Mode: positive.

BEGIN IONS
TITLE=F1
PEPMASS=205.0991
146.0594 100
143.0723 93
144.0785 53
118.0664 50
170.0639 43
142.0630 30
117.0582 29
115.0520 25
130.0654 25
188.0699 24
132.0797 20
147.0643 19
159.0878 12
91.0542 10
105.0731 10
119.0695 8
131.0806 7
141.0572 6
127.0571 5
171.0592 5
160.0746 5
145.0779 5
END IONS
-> Likely Tryptophan, NC(Cc1c[nH]c2ccccc12)C(=O)O (C11H12N2O2, [M+H]+). Estimated probability 0.71. Eluted at 93 s.
Fragment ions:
  188.0699 C11H10NO2+
  160.0746 C10H10NO+
  146.0594 C9H8NO+
  132.0797 C9H10N+
  130.0654 C9H8N+ indolylmethyl (quinolinium)
  118.0664 C8H8N+
  115.0520 C4H7N2O2+
  91.0542 C7H7+
Chance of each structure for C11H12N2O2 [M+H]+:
  Tryptophan, NC(Cc1c[nH]c2ccccc12)C(=O)O (0.71)
  other (0.29)

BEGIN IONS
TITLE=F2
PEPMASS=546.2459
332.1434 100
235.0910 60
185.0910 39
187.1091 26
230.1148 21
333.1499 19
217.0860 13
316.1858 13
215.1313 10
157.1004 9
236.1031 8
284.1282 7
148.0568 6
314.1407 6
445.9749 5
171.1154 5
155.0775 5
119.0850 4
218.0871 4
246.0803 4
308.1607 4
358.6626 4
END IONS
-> Ion C22H36N5O11+, likely [M+H]+ of C22H35N5O11; structure open. This scan alone may not settle the call. Estimated probability 0.88. Eluted at 104 s.
Fragment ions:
  333.1499 C10H25N2O10+
  314.1407 C11H24NO9+
  308.1607 C15H22N3O4+
  284.1282 C17H18NO3+
  236.1031 C11H14N3O3+
  235.0910 C8H15N2O6+
  217.0860 C13H13O3+
  187.1091 C8H15N2O3+
  185.0910 C8H13N2O3+
  171.1154 C13H15+
  157.1004 C12H13+
  119.0850 C9H11+
Chance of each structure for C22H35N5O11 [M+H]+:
  CC(C)C(NC(=O)C(N)CC(=O)O)C(=O)N1CCCC1C(=O)NC(CO)C(=O)NC(CCC(=O)O)C(=O)O (in silico) (0.17)
  other (0.83)

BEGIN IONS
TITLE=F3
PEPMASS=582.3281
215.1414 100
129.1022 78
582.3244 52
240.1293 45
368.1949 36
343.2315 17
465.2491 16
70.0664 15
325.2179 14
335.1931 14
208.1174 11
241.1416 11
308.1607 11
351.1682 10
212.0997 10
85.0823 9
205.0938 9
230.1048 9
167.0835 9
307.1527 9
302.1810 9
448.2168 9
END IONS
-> Ion C26H44N7O8+, likely [M+H]+ of C26H43N7O8; structure open. This scan alone may not settle the call. Estimated probability 0.88. Eluted at 104 s.
Fragment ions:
  582.3244 C26H44N7O8+ (precursor)
  368.1949 C16H26N5O5+
  351.1682 C16H23N4O5+
  240.1293 C6H18N5O5+
  205.0938 C6H13N4O4+
  167.0835 C13H11+
  129.1022 C6H13N2O+
  70.0664 C4H8N+
Chance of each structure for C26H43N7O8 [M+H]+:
  CC(C)C(NC(=O)C1CCCN1C(=O)C(CCCCN)NC(=O)C(CCC(N)=O)NC(=O)C1CCC(=O)N1)C(=O)O (in silico) (0.14)
  other (0.86)

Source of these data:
Organism or sample type: Pseudomonas aeruginosa
MS platform: microTOF LC
Genotype: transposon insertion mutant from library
Strain: PA14
Extract: ethyl acetate/methanol
Data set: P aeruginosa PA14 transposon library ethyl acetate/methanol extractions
Keywords: proteomics
